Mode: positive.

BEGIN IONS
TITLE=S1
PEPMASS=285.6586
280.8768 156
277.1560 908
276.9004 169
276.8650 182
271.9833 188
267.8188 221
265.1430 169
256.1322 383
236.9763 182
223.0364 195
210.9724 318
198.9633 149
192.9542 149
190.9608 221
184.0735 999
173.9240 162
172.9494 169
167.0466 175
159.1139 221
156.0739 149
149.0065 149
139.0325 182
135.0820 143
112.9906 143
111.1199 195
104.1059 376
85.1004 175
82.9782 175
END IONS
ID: Low-mass fragments fit 85.1004 C6H13+. Eluted at 449 s.

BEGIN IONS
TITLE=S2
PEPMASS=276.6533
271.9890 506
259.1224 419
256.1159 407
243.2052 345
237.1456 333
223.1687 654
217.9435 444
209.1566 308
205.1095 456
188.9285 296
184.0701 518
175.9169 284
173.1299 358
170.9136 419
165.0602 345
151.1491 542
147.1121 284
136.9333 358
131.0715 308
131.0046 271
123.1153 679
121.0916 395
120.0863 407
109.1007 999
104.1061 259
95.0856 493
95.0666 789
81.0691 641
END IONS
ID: No annotation. Eluted at 450 s.

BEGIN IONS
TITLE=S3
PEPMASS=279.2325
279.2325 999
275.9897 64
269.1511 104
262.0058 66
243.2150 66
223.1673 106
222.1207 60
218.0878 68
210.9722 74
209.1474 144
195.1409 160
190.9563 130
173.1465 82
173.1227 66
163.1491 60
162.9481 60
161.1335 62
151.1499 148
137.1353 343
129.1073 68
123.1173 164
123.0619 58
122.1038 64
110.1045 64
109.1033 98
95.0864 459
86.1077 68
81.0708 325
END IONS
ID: Low-mass fragments fit 163.1491 C12H19+, 161.1335 C12H17+, 123.1173 C9H15+, 95.0864 C7H11+, 81.0708 C6H9+. Eluted at 451 s.

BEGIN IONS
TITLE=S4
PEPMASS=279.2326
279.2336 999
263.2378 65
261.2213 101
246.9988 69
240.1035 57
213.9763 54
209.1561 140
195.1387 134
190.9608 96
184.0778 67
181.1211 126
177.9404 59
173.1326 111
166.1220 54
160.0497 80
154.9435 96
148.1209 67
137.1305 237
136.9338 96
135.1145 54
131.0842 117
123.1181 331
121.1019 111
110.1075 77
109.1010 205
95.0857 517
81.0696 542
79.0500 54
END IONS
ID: Ion formula C18H31O2+; adduct and structure open. Eluted at 452 s.

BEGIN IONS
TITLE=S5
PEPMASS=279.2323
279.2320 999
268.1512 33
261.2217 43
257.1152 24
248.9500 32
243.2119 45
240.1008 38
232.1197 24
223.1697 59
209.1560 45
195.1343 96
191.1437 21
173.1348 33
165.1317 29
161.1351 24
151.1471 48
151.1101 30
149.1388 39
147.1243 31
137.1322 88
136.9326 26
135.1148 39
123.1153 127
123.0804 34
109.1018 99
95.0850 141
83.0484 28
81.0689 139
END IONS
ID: Ion formula C18H31O2+; adduct and structure open. Eluted at 453 s.

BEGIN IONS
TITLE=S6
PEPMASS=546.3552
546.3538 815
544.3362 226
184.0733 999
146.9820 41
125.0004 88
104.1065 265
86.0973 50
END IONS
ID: Probably LPC 20:3, C28H52NO7P, as [M+H]+. Confidence 0.72. Eluted at 453 s.
Annotated peaks: 546.3538 C28H53NO7P+ precursor; 184.0733 C5H15NO4P+; 125.0004 C2H6O4P+; 104.1065 C5H14NO+; 86.0973 C5H12N+

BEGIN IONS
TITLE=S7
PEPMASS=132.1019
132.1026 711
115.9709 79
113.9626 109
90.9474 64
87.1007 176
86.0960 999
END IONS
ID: [M+H]+ of C6H13NO2; a weak lead is Leucine, CC(C)CC(N)C(=O)O or something close to it. Confidence 0.61. Eluted at 453 s.
Candidates for C6H13NO2 [M+H]+, with the chance of each: Leucine, CC(C)CC(N)C(=O)O (0.61); Isoleucine, CCC(C)C(N)C(=O)O (0.07); something else (0.32)
Annotated peaks: 132.1026 C6H14NO2+ precursor; 86.0960 C5H12N+

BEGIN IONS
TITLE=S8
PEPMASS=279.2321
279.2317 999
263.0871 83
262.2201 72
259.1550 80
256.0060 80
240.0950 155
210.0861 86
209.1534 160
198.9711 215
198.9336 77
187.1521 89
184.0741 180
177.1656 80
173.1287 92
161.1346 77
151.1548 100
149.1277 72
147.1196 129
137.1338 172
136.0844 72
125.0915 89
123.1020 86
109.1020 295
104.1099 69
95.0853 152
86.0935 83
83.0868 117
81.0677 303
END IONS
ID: Low-mass fragments fit 109.1020 C8H13+, 95.0853 C7H11+. Eluted at 454 s.

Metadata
Source: Mus musculus
Instrument: maXis
Preparation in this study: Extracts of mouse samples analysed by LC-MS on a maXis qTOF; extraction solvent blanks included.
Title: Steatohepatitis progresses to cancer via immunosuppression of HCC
Tags: HCC, NAFLD, NASH
